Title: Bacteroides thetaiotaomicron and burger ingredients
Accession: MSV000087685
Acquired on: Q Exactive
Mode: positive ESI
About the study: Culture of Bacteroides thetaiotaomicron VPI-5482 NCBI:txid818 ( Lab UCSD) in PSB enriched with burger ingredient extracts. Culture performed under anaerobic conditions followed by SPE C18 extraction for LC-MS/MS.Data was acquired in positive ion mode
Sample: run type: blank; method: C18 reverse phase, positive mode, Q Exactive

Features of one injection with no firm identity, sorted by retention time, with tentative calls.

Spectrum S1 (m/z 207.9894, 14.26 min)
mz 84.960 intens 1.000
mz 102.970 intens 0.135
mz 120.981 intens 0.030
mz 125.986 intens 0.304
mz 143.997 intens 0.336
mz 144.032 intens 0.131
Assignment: Likely inorganic or metal-containing ion.

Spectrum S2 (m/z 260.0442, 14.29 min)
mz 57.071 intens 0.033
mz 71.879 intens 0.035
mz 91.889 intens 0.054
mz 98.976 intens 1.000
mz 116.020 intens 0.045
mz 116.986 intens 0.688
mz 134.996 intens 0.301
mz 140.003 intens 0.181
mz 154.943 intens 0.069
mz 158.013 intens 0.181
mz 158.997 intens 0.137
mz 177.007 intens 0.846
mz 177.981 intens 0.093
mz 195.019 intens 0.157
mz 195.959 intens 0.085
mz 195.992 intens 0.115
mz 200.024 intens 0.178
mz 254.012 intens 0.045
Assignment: Probably not a sample metabolite as such: calcium adduct ion, CaC8H14NO6+.

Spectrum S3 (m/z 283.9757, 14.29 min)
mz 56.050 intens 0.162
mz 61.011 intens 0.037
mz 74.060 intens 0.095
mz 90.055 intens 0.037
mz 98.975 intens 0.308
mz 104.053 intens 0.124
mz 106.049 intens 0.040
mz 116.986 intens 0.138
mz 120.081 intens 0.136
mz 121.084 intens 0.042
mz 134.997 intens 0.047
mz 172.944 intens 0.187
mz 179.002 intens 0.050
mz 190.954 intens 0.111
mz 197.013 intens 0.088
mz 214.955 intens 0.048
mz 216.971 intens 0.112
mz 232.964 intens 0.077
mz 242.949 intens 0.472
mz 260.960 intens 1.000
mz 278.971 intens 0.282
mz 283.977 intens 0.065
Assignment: Likely inorganic or metal-containing ion.

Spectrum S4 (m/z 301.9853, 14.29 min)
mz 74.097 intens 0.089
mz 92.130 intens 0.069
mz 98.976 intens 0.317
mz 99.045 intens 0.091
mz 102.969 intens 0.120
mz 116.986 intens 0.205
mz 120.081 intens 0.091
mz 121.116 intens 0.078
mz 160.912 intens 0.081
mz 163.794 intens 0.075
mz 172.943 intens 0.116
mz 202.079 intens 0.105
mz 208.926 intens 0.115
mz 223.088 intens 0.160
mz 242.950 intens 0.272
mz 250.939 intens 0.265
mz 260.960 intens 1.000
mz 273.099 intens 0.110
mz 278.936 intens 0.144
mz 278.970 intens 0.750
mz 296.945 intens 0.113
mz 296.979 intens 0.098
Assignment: Likely inorganic or metal-containing ion.

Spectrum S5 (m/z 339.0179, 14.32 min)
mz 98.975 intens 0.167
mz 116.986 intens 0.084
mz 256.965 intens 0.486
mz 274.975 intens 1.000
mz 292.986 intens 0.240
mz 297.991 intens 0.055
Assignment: Likely inorganic or metal-containing ion.

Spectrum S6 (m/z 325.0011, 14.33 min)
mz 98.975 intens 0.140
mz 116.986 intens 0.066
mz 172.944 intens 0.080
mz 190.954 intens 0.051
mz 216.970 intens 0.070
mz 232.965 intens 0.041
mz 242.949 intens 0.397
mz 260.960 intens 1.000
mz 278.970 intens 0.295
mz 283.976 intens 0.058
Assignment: Likely inorganic or metal-containing ion.

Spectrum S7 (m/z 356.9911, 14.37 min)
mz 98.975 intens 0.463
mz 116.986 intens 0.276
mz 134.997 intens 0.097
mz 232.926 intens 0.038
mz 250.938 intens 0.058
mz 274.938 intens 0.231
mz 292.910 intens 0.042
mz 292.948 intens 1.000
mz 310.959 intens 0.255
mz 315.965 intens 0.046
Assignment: Likely inorganic or metal-containing ion.

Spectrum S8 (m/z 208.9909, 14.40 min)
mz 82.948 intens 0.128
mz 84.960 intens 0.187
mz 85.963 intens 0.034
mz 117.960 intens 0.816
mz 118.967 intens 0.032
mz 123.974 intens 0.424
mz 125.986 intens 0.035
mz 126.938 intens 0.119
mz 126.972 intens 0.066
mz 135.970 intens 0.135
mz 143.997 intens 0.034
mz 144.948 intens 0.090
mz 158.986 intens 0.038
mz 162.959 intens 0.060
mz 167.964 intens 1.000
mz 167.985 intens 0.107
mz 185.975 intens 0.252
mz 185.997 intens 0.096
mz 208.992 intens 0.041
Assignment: Likely inorganic or metal-containing ion.

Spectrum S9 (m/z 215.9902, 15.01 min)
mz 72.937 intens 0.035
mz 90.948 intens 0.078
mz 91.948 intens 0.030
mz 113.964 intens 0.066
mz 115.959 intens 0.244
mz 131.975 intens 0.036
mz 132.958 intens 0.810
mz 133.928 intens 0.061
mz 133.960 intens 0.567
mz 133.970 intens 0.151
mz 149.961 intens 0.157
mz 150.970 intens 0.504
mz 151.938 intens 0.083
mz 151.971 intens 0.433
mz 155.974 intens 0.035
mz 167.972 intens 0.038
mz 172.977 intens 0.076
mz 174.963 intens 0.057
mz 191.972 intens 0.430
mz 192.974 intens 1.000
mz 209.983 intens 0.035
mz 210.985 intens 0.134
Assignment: Likely inorganic or metal-containing ion.
